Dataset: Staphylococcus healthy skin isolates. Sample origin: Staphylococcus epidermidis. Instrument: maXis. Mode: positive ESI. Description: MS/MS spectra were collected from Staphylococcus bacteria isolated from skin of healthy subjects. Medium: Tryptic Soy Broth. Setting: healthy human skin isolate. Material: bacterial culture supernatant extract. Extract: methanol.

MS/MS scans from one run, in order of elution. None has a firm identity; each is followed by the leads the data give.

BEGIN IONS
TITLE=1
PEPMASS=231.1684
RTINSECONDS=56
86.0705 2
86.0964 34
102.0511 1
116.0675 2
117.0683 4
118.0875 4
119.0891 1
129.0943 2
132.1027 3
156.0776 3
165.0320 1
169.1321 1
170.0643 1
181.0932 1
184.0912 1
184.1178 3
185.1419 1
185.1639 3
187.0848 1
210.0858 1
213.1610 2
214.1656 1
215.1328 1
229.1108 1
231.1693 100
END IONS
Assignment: Ion C11H23N2O3+, likely [M+H]+ of C11H22N2O3; structure open. Class: Carboxylic acids and derivatives. Confidence 0.84.
Peaks: m/z 231.1693 C11H23N2O3+ (precursor); m/z 213.1610 C11H21N2O2+ (H2O lost); m/z 185.1639 C10H21N2O+ (CH2O2 lost); m/z 169.1321 C9H17N2O+ (C2H6O2 lost); m/z 132.1027 C6H14NO2+ (C5H9NO lost); m/z 118.0875 C5H12NO2+; m/z 117.0683 C9H9+; m/z 86.0964 C5H12N+

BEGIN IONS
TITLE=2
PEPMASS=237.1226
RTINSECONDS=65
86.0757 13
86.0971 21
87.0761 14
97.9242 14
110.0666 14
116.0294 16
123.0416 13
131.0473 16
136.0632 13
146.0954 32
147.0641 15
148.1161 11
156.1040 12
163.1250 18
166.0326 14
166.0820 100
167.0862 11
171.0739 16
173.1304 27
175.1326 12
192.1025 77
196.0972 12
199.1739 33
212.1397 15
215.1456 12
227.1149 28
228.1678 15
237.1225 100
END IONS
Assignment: Ion formula probably C12H17N2O3+. This scan alone may not settle the call. Some main peaks are unassigned, so the spectrum may be mixed.

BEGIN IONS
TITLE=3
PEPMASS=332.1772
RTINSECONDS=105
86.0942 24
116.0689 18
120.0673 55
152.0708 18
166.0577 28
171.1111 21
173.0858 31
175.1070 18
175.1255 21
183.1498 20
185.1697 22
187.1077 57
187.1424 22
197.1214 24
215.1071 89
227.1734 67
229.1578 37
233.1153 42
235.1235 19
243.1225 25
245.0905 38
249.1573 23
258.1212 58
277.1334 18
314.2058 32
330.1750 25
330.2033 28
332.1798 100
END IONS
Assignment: Fragments with one fitting formula: 116.0689 C5H10NO2+. Formula: undetermined. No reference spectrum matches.

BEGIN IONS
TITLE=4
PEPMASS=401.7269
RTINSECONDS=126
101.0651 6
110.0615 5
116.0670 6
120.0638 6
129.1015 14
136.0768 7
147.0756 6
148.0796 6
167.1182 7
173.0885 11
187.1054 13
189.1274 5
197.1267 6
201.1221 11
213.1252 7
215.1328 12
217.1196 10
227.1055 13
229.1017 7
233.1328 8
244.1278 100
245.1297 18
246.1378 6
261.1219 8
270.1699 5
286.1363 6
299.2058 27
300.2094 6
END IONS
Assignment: Fragments with one fitting formula: 120.0638 C4H10NO3+, 110.0615 C6H8NO+. Formula: undetermined. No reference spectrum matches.

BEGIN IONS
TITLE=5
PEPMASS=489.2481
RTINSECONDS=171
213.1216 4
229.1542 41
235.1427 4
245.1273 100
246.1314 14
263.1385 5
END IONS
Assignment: Ion formula probably C28H33N4O4+. Confidence 0.56.
Peaks: m/z 263.1385 C14H19N2O3+; m/z 245.1273 C14H17N2O2+; m/z 229.1542 C11H21N2O3+

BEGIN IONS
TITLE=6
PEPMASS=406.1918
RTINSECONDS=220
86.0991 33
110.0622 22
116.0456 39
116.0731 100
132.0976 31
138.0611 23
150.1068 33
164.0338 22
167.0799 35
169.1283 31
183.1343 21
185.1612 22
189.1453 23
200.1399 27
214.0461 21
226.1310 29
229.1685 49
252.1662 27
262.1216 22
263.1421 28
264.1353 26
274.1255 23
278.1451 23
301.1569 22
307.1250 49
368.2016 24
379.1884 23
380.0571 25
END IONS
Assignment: Ion C18H29N3NaO6+, likely [M+Na]+ of C18H29N3O6; structure open. This ion alone may not settle the call. Confidence 0.87.
Peaks: m/z 301.1569 C17H21N2O3+; m/z 278.1451 C12H21N3NaO3+; m/z 252.1662 C11H23N3NaO2+; m/z 226.1310 C12H17N3Na+; m/z 183.1343 C9H20NaO2+; m/z 164.0338 C8H6NO3+

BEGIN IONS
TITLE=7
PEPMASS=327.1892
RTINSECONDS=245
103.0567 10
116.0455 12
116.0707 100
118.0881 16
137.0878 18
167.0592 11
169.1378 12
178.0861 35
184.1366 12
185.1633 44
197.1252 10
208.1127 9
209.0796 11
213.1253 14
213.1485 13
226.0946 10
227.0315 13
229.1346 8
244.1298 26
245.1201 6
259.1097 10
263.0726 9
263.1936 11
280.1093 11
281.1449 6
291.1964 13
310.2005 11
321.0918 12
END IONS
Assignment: Fragments with one fitting formula: 116.0707 C5H10NO2+. Formula candidates: C16H27N2O5+, score 0.11. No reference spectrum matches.

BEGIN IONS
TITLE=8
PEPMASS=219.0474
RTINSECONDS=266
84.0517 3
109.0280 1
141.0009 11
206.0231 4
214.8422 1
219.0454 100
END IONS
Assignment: Ion formula probably C12H11O2S+. Confidence 0.54.
Ranked candidates for C12H10O2S [M+H]+: Diphenylsulfone, O=S(=O)(c1ccccc1)c1ccccc1, p=0.41; other, p=0.59
Peaks: m/z 219.0454 C12H11O2S+ (precursor); m/z 141.0009 C6H5O2S+ (C6H6 lost); m/z 109.0280 C6H5O2+
